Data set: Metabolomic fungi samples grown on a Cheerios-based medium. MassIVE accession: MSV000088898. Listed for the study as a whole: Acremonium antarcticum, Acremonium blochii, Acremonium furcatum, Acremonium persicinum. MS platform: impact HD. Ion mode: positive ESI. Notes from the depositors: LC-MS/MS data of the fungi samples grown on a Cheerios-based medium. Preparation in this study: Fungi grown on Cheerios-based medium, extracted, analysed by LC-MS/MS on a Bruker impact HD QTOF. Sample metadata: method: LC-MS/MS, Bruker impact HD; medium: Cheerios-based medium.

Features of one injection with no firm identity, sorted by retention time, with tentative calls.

spec = Spectrum(Id="S1", RtSec=185, PrecursorMz=243.0875, peak_mz=[91.056,93.070,95.051,95.084,103.055,109.063,111.041,118.065,119.066,119.084,121.100,123.082,125.096,130.066,137.094,139.075,145.074,149.129,156.081,160.075,163.114,165.087,170.070,172.086,173.090,183.093,197.079,198.066,199.071,200.080,204.087,216.079,217.079,243.088], height=[55,52,90,71,55,87,73,87,46,47,56,98,45,103,88,60,386,55,69,72,73,61,265,1000,122,43,54,717,59,98,48,373,70,490], annotation=["","","","","","","","C8H8N+","","","","","","","","","","","C11H10N+ loss of CHN3O2","C10H10NO+ loss of C2HN3O","","","","C10H10N3+ loss of C2HNO2","","","","C11H8N3O+ loss of CH3NO","","C11H10N3O+ loss of HNCO","","","","precursor"])
Likely lumichrome, Cc1cc2nc3[nH]c(=O)[nH]c(=O)c3nc2cc1C (C12H10N4O2, [M+H]+). Likely class: Pteridines and derivatives. This scan alone may not settle the call. Estimated probability 0.73.
Ranked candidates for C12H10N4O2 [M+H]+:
- lumichrome, Cc1cc2nc3[nH]c(=O)[nH]c(=O)c3nc2cc1C (0.73)
- Cc1cc2nc3[nH]c(=O)c(=O)[nH]c3nc2cc1C (0.05)
- 1,8-dimethylbenzo[g]pteridine-2,4-dione, Cc1ccc2nc3c(=O)[nH]c(=O)n(C)c3nc2c1 (0.04)
- 6,9-dimethyl-1H-benzo[g]pteridine-2,4-dione, Cc1ccc(C)c2nc3c(=O)[nH]c(=O)[nH]c3nc12 (0.03)
- other (0.15)

spec = Spectrum(Id="S2", RtSec=188, PrecursorMz=289.1047, peak_mz=[91.053,95.048,95.085,97.064,107.084,109.065,111.044,121.101,123.081,125.094,130.069,133.105,139.072,147.080,149.092,151.074,159.082,159.105,161.059,162.059,165.022,169.016,169.086,177.055,179.032,182.067,183.030,186.063,187.078,189.128,209.050,213.006,213.042,230.067,271.092,289.105], height=[79,182,73,91,67,79,95,134,290,82,68,65,63,73,59,62,84,62,723,166,59,71,68,62,332,58,61,78,99,113,66,152,136,108,138,1000], annotation=["C7H7+","C6H7O+","C7H11+","C6H9O+","C8H11+","C7H9O+","C6H7O2+","C9H13+","","C6H14NaO+","","","C6H12NaO2+","C10H11O+","","C9H11O2+","","","C10H9O2+","","","","C9H13O3+","","C7H8NaO4+","","","","","","","","","","C14H16NaO4+ loss of H2O","precursor"])
Tentative composition C14H18NaO5+. Estimated probability 0.81.
Ranked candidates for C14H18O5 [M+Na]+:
- COc1ccc(C=CC(=O)OCCOCCO)cc1 (in silico) (0.11)
- other (0.89)

spec = Spectrum(Id="S3", RtSec=191, PrecursorMz=341.1499, peak_mz=[94.064,95.049,97.064,105.071,111.056,119.085,122.060,123.064,123.079,128.070,131.084,133.065,140.071,145.105,147.081,149.071,150.075,163.040,165.052,165.090,175.076,179.055,181.050,193.087,201.104,229.096,233.115,244.084,245.093,247.108,248.110,253.134,265.096,294.100,296.137,323.139], height=[44,185,50,47,60,38,177,39,37,65,71,74,55,38,53,1000,123,57,92,46,192,39,36,180,112,97,70,64,63,240,53,59,41,61,36,36], annotation=["C6H8N+","C6H7O+","C6H9O+","C8H9+","","","C7H8NO+","","","C6H10NO2+","","C9H9O+","C7H10NO2+","","","C8H9N2O+","","","","","C11H11O2+","","","C14H11N+•","","C13H13N2O2+","","","C13H13N2O3+ loss of C6H8O","C13H15N2O3+ loss of C6H6O","","C16H17N2O+ loss of C3H4O3","C16H13N2O2+ loss of C3H8O2","","",""])
Tentative composition C19H21N2O4+. This ion alone may not settle the call. Estimated probability 0.72.

spec = Spectrum(Id="S4", RtSec=191, PrecursorMz=359.1605, peak_mz=[67.055,81.044,95.049,111.054,137.059,138.065,151.038,151.075,163.040,165.053,165.091,175.075,177.091,181.049,187.113,188.115,191.070,201.103,204.080,205.087,205.123,215.105,217.096,229.096,230.098,231.101,233.117,234.120,244.083,245.090,247.109,248.112,266.105,267.105,294.105,323.138], height=[71,55,381,126,428,49,95,99,116,336,39,45,48,183,49,44,43,86,72,43,62,120,36,98,39,94,1000,181,49,91,411,48,42,33,38,58], annotation=["C5H7+","C4H5N2+","C6H7O+","C5H7N2O+","","","C8H7O3+","C9H11O2+","","C9H9O3+","","C11H11O2+","C11H13O2+","C9H9O4+","","","C11H11O3+","C12H13N2O+","","","C13H17O2+","C14H15O2+","","C13H13N2O2+","","C14H15O3+","C14H17O3+","","","C13H13N2O3+","","","","","","C19H19N2O3+ loss of 2 H2O"])
Likely formula C19H22N2O5 ([M+H]+, ion C19H23N2O5+). Estimated probability 0.74.

spec = Spectrum(Id="S5", RtSec=201, PrecursorMz=283.1176, peak_mz=[69.071,83.013,85.029,91.052,95.050,97.062,105.070,111.044,111.079,113.023,113.058,117.069,121.101,123.044,123.081,125.023,135.080,137.095,139.074,140.046,141.054,145.100,147.078,151.037,151.075,161.057,163.076,175.076,181.084,190.999,193.048,193.085,195.101,217.086,219.098,235.099], height=[127,97,448,75,189,72,87,139,119,1000,137,110,85,372,167,154,94,131,210,302,251,88,113,743,90,128,96,93,74,69,83,87,243,126,128,159], annotation=["","C4H3O2+","","","C6H7O+","","C8H9+","C6H7O2+","","C5H5O3+","","C9H9+","C9H13+","","","C6H5O3+","C9H11O+","C9H13O+","C8H11O2+","C7H8O3+•","C7H9O3+","C11H13+","","","C9H11O2+","","C10H11O2+","","","","C10H9O4+ loss of C4H10O2","C11H13O3+ loss of C3H6O3","C11H15O3+ loss of C3H4O3","C13H13O3+ loss of CH6O3","",""])
Likely formula C14H18O6 ([M+H]+, ion C14H19O6+). Estimated probability 0.75.

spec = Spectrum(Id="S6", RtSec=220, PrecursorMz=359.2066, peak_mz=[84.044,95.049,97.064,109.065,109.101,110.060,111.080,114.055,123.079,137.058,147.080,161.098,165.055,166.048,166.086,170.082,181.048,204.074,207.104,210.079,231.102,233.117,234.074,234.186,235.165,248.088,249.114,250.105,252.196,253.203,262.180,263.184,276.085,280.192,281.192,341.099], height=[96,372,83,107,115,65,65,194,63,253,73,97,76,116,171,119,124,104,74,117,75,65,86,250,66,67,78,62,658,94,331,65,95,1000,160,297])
By mass alone: 170.082 C8H12NO3+, 114.055 C5H8NO2+, 109.101 C8H13+, 109.065 C7H9O+, 84.044 C4H6NO+.

spec = Spectrum(Id="S7", RtSec=222, PrecursorMz=319.1176, peak_mz=[91.053,93.070,95.048,97.064,101.061,113.061,119.049,135.044,147.043,149.058,159.078,161.060,165.054,165.091,175.039,176.043,177.089,179.035,179.073,185.094,193.051,194.052,196.088,203.071,205.050,206.056,207.067,214.093,229.049,241.087,260.095,273.110,275.121,301.106,302.115,319.118], height=[90,70,126,96,79,107,206,107,110,148,98,132,183,75,1000,232,95,108,107,78,547,92,71,103,790,114,80,72,84,78,100,166,81,88,72,137], annotation=["C7H7+","C7H9+","C6H7O+","C6H9O+","","","C8H7O+","C8H7O2+","C9H7O2+","","","","C9H9O3+","C10H13O2+","C10H7O3+","","","","","","","","","C12H11O3+","C11H9O4+","","","","C13H9O4+ loss of C4H10O2","","","C16H17O4+ loss of CH2O2","","C17H17O5+ loss of H2O","","precursor"])
Likely formula C17H18O6 ([M+H]+, ion C17H19O6+). Estimated probability 0.73.
Ranked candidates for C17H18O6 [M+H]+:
- CC(=CCc1c(O)c2c(c(C)c1C=O)COC2=O)CCC(=O)O (0.10)
- other (0.90)

spec = Spectrum(Id="S8", RtSec=222, PrecursorMz=545.2026, peak_mz=[95.048,109.028,135.042,137.057,175.075,179.033,181.049,191.071,197.045,203.071,205.085,207.064,217.087,219.100,221.080,229.086,231.102,235.096,245.082,246.087,247.097,248.100,249.112,263.092,264.093,265.107,266.110,269.080,273.112,301.106,463.176,481.184,509.181,510.185,527.192,545.204], height=[80,92,59,59,60,200,126,88,149,53,94,132,173,171,168,53,63,71,168,56,1000,162,95,514,63,406,67,56,55,62,137,121,126,56,177,53], annotation=["C6H7O+","C6H5O2+","","","C11H11O2+","C9H7O4+","C9H9O4+","","C9H9O5+","C12H11O3+","C12H13O3+","C11H11O4+","","C13H15O3+","C12H13O4+","C14H13O3+","","C13H15O4+","","","C14H15O4+","","C14H17O4+","C14H15O5+","","C14H17O5+","","C16H13O4+","C16H17O4+","C17H17O5+","C27H27O7+ loss of CH6O4","C27H29O8+ loss of CH2O2 + H2O","C28H29O9+ loss of 2 H2O","","C28H31O10+ loss of H2O","precursor"])
Tentative composition C28H33O11+. Estimated probability 0.68.

spec = Spectrum(Id="S9", RtSec=222, PrecursorMz=271.1443, peak_mz=[67.053,95.048,97.065,101.059,105.068,107.084,109.064,109.101,111.044,119.087,121.101,123.080,123.114,135.116,137.094,144.044,145.076,146.056,147.119,153.049,161.097,169.085,173.070,174.079,175.086,175.148,176.088,179.111,185.132,188.094,201.065,202.070,215.083,216.090,253.128,271.146], height=[44,50,91,110,98,51,64,50,84,49,46,169,44,67,63,49,65,58,85,59,49,53,286,88,788,48,110,49,46,73,1000,80,46,218,88,424], annotation=["","C6H7O+","C6H9O+","C5H9O2+","","","C7H9O+","C8H13+","C6H7O2+","","C9H13+","","","C10H15+","","C9H6NO+","C9H9N2+","","","","","","C10H9N2O+ loss of C6H10O","","C10H11N2O+ loss of C6H8O","C13H19+ loss of C3N2O2","","","C14H17+ loss of C2H2N2O2","","C11H9N2O2+ loss of C5H10","","","C12H12N2O2+•","","precursor"])
Likely formula C16H18N2O2 ([M+H]+, ion C16H19N2O2+). Estimated probability 0.80.

spec = Spectrum(Id="S10", RtSec=224, PrecursorMz=267.1216, peak_mz=[83.015,93.070,95.050,95.086,105.069,107.085,109.064,111.042,121.100,123.080,125.058,131.084,133.101,137.060,137.095,139.036,139.076,145.068,145.102,147.117,149.057,149.094,151.038,151.075,151.116,153.054,163.109,165.057,167.065,175.108,179.034,179.103,201.063,223.087,235.134,265.143], height=[125,208,133,106,187,163,302,137,103,438,250,110,123,393,111,101,148,137,117,103,107,108,177,1000,106,206,101,205,156,102,203,109,167,363,102,126], annotation=["","C7H9+","","C7H11+","C8H9+","C8H11+","C7H9O+","","C9H13+","","","C10H11+","C10H13+","","","","","","C11H13+","C11H15+","","","C8H7O3+","C9H11O2+","","C8H9O3+","","","","","C9H7O4+ loss of C5H12O","","","","",""])
Tentative composition C14H19O5+. This ion alone may not settle the call. Estimated probability 0.60.

spec = Spectrum(Id="S11", RtSec=225, PrecursorMz=377.1570, peak_mz=[95.049,95.086,97.064,107.087,121.065,123.081,125.059,127.073,137.057,139.076,149.060,149.096,151.075,165.056,175.074,179.070,189.090,191.069,199.077,201.092,215.110,217.084,219.077,219.100,237.147,245.082,247.099,259.131,260.133,261.147,263.090,265.109,277.142,329.135,375.142,377.158], height=[111,85,112,39,46,97,253,45,76,46,53,60,72,50,60,49,46,39,40,39,41,62,52,47,42,39,59,1000,116,138,52,49,47,76,411,731], annotation=["C6H7O+","C7H11+","C6H9O+","","C8H9O+","","C7H9O2+","C5H12NaO2+","","","C9H9O2+","C10H13O+","C9H11O2+","","C11H11O2+","C10H11O3+","C12H13O2+","","","","","C13H13O3+","","C13H15O3+","C14H21O3+","","","","","","C14H15O5+","","C16H21O4+","C17H22NaO5+ loss of CH4O2","","precursor"])
Tentative composition C18H26NaO7+. Estimated probability 0.81.

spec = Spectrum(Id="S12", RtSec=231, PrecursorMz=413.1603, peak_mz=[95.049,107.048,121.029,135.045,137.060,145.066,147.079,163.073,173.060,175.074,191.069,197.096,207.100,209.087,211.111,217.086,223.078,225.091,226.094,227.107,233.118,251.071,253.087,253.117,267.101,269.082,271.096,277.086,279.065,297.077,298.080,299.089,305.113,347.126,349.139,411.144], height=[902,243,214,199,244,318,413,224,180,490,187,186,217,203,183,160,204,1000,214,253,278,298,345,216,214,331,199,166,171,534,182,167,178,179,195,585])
Mass differences fit C6H10O4 to 267.101. By mass alone: 95.049 C6H7O+.

spec = Spectrum(Id="S13", RtSec=232, PrecursorMz=353.1592, peak_mz=[85.067,95.049,95.085,107.050,109.064,109.101,111.043,111.080,119.087,121.098,123.081,134.102,135.040,139.039,139.075,140.079,143.083,145.102,147.117,149.095,161.092,163.111,167.069,168.074,175.113,179.067,189.096,197.134,209.082,235.135,236.133,239.092,275.124,279.119,293.132,351.173], height=[58,75,77,70,72,92,100,263,67,74,147,57,57,73,1000,67,70,66,133,152,96,61,762,77,88,74,79,69,57,259,82,81,65,62,84,64], annotation=["","C6H7O+","C7H11+","C7H7O+","C7H9O+","C8H13+","C6H7O2+","C7H11O+","","","","","","C7H7O3+","C8H11O2+","","","","C11H15+","C10H13O+","","C11H15O+","C9H11O3+","","","","","","","","","C12H15O5+","","","",""])
Likely formula C18H24O7 ([M+H]+, ion C18H25O7+). Estimated probability 0.71.

spec = Spectrum(Id="S14", RtSec=233, PrecursorMz=411.1440, peak_mz=[95.049,107.048,121.028,121.065,145.065,147.080,175.075,176.078,191.070,197.094,199.111,207.103,209.096,223.075,225.091,226.094,227.104,241.085,249.092,251.071,252.077,253.087,253.123,266.093,267.101,269.079,271.095,277.087,279.064,279.137,281.079,297.076,298.080,347.126,349.144,411.144], height=[734,206,616,192,298,651,698,145,177,143,164,229,152,259,1000,195,206,214,162,438,175,591,197,164,280,289,197,153,250,173,258,802,179,152,184,745], annotation=["C6H7O+","C7H7O+","C7H5O2+","C8H9O+","C10H9O+","C10H11O+","C11H11O2+","","C11H11O3+","","C14H15O+","","C15H13O+","C15H11O2+","C15H13O2+","","","C15H13O3+","C17H13O2+","C16H11O3+","","C16H13O3+","C17H17O2+","C17H14O3+•","C17H15O3+","C16H13O4+","C16H15O4+","","C17H11O4+","C19H19O2+","C17H13O4+","C17H13O5+","","C22H19O4+ loss of CH2O2 + H2O","C22H21O4+ loss of CH2O3","precursor"])
Tentative composition C23H23O7+. Estimated probability 0.63.

spec = Spectrum(Id="S15", RtSec=238, PrecursorMz=343.1154, peak_mz=[94.073,95.049,99.045,105.036,107.084,109.063,113.060,114.055,119.086,121.103,123.077,135.088,137.058,137.094,139.074,146.071,147.081,149.134,161.095,162.066,163.070,163.109,175.115,191.067,197.083,203.072,209.076,219.175,229.047,230.050,231.059,255.119,264.105,269.098,308.295,343.115], height=[15,27,14,22,29,20,16,41,14,24,33,15,16,14,28,16,13,14,15,18,18,15,18,19,18,15,36,14,458,29,18,22,18,15,17,1000], annotation=["","C6H7O+","","","","C5H10NaO+","","","","","","","","","C8H11O2+","","","","","","","","","C9H12NaO3+","","","","","C11H10NaO4+","","","","","","","precursor"])
[M+Na]+ of C17H20O6; probably mycophenolic acid, COc1c(C)c2c(c(O)c1CC=C(C)CCC(=O)O)C(=O)OC2 or a near isomer. Likely class: Isocoumarans. Estimated probability 0.89.
Ranked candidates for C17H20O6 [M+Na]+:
- mycophenolic acid, COc1c(C)c2c(c(O)c1CC=C(C)CCC(=O)O)C(=O)OC2 (0.35)
- CC(=CCc1c(O)c2c(c(C)c1CO)COC2=O)CCC(=O)O (0.09)
- COc1c(C)c2c(c(O)c1CCC(C)=CCC(=O)O)C(=O)OC2 (0.08)
- COc1c(CC=C(C)CCC(=O)O)c(O)c(C)c2c1C(=O)OC2 (0.06)
- COc1c(C)c2c(c(O)c1CC=CCCCC(=O)O)C(=O)OC2 (0.05)
- other (0.37)
